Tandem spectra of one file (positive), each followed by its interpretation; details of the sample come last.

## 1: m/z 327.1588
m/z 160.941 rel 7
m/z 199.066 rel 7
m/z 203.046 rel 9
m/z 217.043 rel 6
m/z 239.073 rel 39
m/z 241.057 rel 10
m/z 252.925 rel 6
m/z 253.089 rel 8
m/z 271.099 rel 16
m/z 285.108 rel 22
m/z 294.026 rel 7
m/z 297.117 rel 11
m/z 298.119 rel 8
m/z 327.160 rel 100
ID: Tentative composition C20H23O4+. RT = 28 s

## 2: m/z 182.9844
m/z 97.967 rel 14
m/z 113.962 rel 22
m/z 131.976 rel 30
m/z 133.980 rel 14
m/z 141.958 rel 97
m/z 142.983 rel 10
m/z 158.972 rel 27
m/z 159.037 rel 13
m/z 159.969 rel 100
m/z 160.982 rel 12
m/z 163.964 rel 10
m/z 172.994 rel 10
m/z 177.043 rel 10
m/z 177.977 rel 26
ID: Likely inorganic or metal-containing ion. This scan alone may not settle the call. Estimated probability 0.78. RT = 28 s

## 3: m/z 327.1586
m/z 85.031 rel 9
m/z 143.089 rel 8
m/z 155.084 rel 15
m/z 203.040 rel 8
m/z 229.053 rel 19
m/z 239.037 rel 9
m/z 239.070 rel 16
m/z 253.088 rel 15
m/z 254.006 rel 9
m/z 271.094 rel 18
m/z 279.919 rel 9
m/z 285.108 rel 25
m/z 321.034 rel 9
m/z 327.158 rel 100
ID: Tentative composition C20H23O4+. RT = 29 s

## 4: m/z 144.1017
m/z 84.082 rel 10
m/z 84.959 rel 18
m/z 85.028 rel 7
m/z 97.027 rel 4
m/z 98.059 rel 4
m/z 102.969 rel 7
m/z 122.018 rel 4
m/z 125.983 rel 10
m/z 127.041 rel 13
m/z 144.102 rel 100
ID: Tentative composition C7H14NO2+. RT = 31 s

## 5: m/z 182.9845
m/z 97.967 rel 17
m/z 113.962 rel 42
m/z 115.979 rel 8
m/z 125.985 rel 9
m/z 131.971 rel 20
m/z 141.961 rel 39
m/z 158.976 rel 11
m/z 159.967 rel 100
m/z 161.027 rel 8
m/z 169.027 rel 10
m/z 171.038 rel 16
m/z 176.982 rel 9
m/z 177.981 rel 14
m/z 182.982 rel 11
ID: Likely inorganic or metal-containing ion. Estimated probability 0.80. RT = 31 s

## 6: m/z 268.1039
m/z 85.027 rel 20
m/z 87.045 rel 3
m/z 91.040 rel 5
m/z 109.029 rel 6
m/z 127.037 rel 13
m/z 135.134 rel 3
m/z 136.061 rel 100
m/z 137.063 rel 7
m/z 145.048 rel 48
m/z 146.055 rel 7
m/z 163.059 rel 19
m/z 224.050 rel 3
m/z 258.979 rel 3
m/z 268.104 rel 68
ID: Tentatively Adenosine, Nc1ncnc2c1ncn2C1OC(CO)C(O)C1O (C10H13N5O4, [M+H]+). Estimated probability 0.50. RT = 32 s.
Annotated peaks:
  268.104: precursor
  145.048: C6H9O4+
  109.029: C6H5O2+
  91.040: C3H7O3+
Possible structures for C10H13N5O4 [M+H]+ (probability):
  Adenosine, Nc1ncnc2c1ncn2C1OC(CO)C(O)C1O 50%
  not listed 50%

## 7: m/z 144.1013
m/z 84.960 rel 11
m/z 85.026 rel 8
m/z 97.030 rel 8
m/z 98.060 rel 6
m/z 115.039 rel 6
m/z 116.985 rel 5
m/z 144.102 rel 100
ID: Tentative composition C7H14NO2+. This scan alone may not settle the call. RT = 32 s

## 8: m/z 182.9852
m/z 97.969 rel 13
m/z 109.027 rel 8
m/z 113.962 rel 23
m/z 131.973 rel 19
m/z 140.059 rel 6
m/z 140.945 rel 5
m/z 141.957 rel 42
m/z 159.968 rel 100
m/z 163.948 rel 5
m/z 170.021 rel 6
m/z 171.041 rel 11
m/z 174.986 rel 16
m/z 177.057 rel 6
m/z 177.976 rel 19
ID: Likely inorganic or metal-containing ion. Estimated probability 0.80. RT = 32 s

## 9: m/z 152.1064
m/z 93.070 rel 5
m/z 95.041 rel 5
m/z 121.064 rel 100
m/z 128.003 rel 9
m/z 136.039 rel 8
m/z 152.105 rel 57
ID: Neutral losses: CH5N to 121.064. By mass alone: 93.070 C7H9+. Tentative formulas, best first: C9H14NO+ (60% of fragment height). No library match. RT = 32 s

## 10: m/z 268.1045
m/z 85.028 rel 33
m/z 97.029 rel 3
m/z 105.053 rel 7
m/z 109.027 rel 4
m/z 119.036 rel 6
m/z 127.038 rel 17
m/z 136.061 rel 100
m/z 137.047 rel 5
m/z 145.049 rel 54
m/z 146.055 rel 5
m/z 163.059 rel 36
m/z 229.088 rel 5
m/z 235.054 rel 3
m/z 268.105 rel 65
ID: Neutral losses: C5H8O4 to 136.061. Formula: undetermined. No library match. RT = 33 s

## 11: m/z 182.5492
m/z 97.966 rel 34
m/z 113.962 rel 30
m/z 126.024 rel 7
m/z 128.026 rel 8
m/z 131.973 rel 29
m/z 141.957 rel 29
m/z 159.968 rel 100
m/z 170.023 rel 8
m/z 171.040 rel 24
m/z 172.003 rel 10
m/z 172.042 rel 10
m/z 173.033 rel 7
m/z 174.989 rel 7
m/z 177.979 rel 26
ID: Likely inorganic or metal-containing ion. Estimated probability 0.80. RT = 33 s

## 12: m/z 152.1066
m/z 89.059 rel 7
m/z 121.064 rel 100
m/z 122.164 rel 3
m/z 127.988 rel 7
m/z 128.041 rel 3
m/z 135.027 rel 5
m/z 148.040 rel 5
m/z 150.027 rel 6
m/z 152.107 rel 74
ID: Composition C9H14NO+; not identified further. This scan alone may not settle the call. Estimated probability 0.98. RT = 33 s.
Annotated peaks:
  152.107: precursor
  121.064: C8H9O+

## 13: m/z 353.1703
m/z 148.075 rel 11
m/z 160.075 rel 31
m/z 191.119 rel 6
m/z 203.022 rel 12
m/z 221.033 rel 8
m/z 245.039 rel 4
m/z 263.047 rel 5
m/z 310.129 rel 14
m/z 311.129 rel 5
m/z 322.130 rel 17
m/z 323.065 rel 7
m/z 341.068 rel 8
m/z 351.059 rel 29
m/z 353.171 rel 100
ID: Likely formula C17H24N2O6 ([M+H]+, ion C17H25N2O6+). This scan alone may not settle the call. Estimated probability 0.72. RT = 34 s.
Annotated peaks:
  353.171: precursor
  322.130: C16H20NO6+
  310.129: C15H20NO6+
  191.119: C11H15N2O+
  160.075: C10H10NO+
  148.075: C9H10NO+
Possible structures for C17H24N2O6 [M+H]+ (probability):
  CNCCc1c[nH]c2ccc(OC3OC(CO)C(O)C(O)C3O)cc12 14%
  not listed 86%

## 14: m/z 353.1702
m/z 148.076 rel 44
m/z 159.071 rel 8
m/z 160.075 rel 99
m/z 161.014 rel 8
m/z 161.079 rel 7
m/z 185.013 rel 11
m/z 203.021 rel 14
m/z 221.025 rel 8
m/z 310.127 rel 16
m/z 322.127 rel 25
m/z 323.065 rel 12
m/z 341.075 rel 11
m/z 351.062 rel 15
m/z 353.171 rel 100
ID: Likely formula C17H24N2O6 ([M+H]+, ion C17H25N2O6+). This scan alone may not settle the call. Estimated probability 0.72. RT = 35 s.
Annotated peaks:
  353.171: precursor
  322.127: C16H20NO6+
  310.127: C15H20NO6+
  160.075: C10H10NO+
  148.076: C9H10NO+
Possible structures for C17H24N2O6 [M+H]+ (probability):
  CNCCc1c[nH]c2ccc(OC3OC(CO)C(O)C(O)C3O)cc12 14%
  not listed 86%

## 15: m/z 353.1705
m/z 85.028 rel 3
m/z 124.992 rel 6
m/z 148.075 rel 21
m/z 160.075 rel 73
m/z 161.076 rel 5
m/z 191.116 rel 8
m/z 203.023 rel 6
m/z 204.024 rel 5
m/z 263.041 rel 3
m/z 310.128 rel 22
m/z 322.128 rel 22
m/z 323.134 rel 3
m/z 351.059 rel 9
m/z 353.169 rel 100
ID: Tentatively CNCCc1c[nH]c2ccc(OC3OC(CO)C(O)C(O)C3O)cc12 or a related isomer (C17H24N2O6, [M+H]+). Estimated probability 0.61. RT = 36 s.
Annotated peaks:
  353.169: precursor
  322.128: C16H20NO6+
  310.128: C15H20NO6+
  191.116: C11H15N2O+
  160.075: C10H10NO+
  148.075: C9H10NO+
  85.028: C4H5O2+
Possible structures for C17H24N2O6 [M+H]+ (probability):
  CNCCc1c[nH]c2ccc(OC3OC(CO)C(O)C(O)C3O)cc12 61%
  CNCCc1c[nH]c2cc(OC3OC(CO)C(O)C(O)C3O)ccc12 (in silico) 3%
  not listed 36%

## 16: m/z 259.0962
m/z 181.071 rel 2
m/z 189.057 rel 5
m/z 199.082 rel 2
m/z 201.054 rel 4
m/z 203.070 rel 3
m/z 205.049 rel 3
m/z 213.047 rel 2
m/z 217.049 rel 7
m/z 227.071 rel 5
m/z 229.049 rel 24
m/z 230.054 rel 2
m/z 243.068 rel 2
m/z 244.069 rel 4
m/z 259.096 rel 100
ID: [M+H]+ of C15H14O4; probably Xanthoxyletin, COc1c2c(cc3oc(=O)ccc13)OC(C)(C)C=C2 or a near isomer. This scan alone may not settle the call. Estimated probability 0.75. RT = 37 s.
Annotated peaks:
  259.096: precursor
  229.049: C13H9O4+
  227.071: C14H11O3+
  217.049: C12H9O4+
  205.049: C11H9O4+
  203.070: C12H11O3+
  201.054: C12H9O3+
Possible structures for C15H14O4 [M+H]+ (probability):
  Xanthoxyletin, COc1c2c(cc3oc(=O)ccc13)OC(C)(C)C=C2 23%
  Alloxanthoxyletin, COc1cc2oc(=O)ccc2c2c1C=CC(C)(C)O2 7%
  5-Methoxyseselin, COc1cc2c(c3oc(=O)ccc13)C=CC(C)(C)O2 4%
  not listed 66%

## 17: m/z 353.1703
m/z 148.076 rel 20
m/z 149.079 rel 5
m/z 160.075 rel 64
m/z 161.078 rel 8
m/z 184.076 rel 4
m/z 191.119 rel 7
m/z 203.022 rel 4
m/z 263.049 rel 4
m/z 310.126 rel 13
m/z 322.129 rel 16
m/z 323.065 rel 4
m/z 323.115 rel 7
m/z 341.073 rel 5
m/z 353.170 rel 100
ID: Tentatively CNCCc1c[nH]c2ccc(OC3OC(CO)C(O)C(O)C3O)cc12 or a related isomer (C17H24N2O6, [M+H]+). Estimated probability 0.60. RT = 37 s.
Annotated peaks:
  353.170: precursor
  322.129: C16H20NO6+
  310.126: C15H20NO6+
  191.119: C11H15N2O+
  184.076: C12H10NO+
  160.075: C10H10NO+
  148.076: C9H10NO+
Possible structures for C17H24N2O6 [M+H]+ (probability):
  CNCCc1c[nH]c2ccc(OC3OC(CO)C(O)C(O)C3O)cc12 60%
  CNCCc1c[nH]c2cc(OC3OC(CO)C(O)C(O)C3O)ccc12 (in silico) 3%
  not listed 37%

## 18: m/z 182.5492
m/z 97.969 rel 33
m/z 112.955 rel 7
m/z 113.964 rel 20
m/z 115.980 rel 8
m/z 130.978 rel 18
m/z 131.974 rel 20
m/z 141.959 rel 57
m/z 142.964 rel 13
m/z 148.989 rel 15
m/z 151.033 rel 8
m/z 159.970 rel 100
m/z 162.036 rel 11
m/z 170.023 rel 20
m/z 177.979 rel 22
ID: Likely inorganic or metal-containing ion. Estimated probability 0.80. RT = 38 s

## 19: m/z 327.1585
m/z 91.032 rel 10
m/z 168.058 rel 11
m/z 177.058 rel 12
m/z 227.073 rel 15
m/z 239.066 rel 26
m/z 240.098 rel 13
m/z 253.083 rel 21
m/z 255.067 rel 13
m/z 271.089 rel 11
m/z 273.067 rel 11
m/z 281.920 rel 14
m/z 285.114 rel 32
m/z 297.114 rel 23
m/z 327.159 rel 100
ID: Tentative composition C20H23O4+. RT = 39 s

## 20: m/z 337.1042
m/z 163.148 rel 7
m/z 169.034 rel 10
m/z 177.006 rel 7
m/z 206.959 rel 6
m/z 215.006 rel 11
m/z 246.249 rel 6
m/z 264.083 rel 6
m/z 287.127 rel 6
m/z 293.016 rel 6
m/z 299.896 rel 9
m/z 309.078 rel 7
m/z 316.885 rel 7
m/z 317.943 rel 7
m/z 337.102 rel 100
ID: Tentative composition C16H21N2O2S2+. This scan alone may not settle the call. RT = 39 s

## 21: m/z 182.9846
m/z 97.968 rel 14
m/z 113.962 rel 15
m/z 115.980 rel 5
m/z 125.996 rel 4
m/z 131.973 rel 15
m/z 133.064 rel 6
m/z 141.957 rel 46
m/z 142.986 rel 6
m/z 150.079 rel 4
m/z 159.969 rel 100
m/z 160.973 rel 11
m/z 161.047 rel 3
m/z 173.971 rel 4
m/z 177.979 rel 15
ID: Likely inorganic or metal-containing ion. Estimated probability 0.80. RT = 40 s

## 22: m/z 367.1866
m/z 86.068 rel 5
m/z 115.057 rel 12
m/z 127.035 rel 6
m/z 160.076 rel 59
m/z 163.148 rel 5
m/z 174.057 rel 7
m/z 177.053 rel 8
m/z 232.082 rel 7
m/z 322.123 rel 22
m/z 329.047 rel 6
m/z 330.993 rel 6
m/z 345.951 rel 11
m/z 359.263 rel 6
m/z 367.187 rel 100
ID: Likely formula C18H26N2O6 ([M+H]+, ion C18H27N2O6+). This scan alone may not settle the call. Estimated probability 0.93. RT = 40 s.
Annotated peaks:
  367.187: precursor
  232.082: C9H14NO6+
  177.053: C10H9O3+
  163.148: C12H19+
  160.076: C10H10NO+
Possible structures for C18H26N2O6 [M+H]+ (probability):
  CN(C)CCc1c[nH]c2ccc(OC3OC(CO)C(O)C(O)C3O)cc12 48%
  CN(C)CCc1c[nH]c2cc(OC3OC(CO)C(O)C(O)C3O)ccc12 17%
  not listed 35%

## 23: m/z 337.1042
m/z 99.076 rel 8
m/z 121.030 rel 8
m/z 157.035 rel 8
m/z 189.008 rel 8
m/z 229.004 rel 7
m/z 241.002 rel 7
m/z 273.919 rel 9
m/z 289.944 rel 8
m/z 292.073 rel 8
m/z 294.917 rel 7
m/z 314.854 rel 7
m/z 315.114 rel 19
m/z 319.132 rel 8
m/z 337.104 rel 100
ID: Tentative composition C16H21N2O2S2+. This scan alone may not settle the call. RT = 40 s

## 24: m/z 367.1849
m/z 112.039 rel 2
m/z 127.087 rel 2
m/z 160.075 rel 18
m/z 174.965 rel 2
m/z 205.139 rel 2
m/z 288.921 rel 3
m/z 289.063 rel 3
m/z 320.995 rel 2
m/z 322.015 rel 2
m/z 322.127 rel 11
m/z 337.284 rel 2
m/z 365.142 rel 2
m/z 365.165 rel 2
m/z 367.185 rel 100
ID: Likely formula C18H26N2O6 ([M+H]+, ion C18H27N2O6+). This scan alone may not settle the call. Estimated probability 0.93. RT = 41 s.
Annotated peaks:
  367.185: precursor
  322.127: C16H20NO6+
  160.075: C10H10NO+
  127.087: C6H11N2O+
  112.039: C5H6NO2+
Possible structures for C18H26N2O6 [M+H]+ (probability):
  CN(C)CCc1c[nH]c2ccc(OC3OC(CO)C(O)C(O)C3O)cc12 48%
  CN(C)CCc1c[nH]c2cc(OC3OC(CO)C(O)C(O)C3O)ccc12 17%
  not listed 35%

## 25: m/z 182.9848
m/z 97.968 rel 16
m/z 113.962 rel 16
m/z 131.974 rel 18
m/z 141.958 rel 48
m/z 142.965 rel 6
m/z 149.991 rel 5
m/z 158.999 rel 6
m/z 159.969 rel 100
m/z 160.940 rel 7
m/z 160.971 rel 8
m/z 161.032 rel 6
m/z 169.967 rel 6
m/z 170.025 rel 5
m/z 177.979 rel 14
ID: Likely inorganic or metal-containing ion. Estimated probability 0.80. RT = 41 s

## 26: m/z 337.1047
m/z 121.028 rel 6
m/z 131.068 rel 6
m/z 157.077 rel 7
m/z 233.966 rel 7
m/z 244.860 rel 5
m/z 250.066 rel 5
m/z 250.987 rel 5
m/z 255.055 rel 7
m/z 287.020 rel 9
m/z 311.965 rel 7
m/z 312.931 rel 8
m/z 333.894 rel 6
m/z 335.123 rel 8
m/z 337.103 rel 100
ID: Tentative composition C16H21N2O2S2+. This scan alone may not settle the call. RT = 41 s

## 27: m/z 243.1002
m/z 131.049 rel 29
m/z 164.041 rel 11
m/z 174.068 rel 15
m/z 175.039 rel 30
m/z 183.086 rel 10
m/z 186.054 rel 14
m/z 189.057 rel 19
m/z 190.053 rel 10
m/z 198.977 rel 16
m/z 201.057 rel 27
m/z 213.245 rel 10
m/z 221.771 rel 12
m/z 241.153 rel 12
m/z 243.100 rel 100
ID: Tentative composition C15H15O3+. RT = 41 s

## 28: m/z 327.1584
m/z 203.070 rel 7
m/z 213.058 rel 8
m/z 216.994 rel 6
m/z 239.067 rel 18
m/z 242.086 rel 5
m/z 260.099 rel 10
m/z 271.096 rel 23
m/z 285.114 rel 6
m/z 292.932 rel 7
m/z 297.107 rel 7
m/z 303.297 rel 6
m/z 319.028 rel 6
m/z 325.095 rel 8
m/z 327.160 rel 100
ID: Tentative composition C20H23O4+. RT = 41 s

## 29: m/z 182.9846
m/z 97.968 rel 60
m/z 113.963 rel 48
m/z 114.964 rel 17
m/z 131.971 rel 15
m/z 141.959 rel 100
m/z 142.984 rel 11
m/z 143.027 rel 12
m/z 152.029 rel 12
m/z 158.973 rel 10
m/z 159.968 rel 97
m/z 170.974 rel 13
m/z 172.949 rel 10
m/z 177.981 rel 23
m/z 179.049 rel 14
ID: Likely inorganic or metal-containing ion. Estimated probability 0.80. RT = 42 s

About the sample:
Organism or sample type: Citrus sinensis
Mass spectrometer: maXis 4G
Preparation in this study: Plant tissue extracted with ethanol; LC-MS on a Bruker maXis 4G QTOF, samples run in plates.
Strain: Valencia
Health: Sick
Genotype: rootstock: Swingle
Hlb disease rating: 4
Material: Leaf
Data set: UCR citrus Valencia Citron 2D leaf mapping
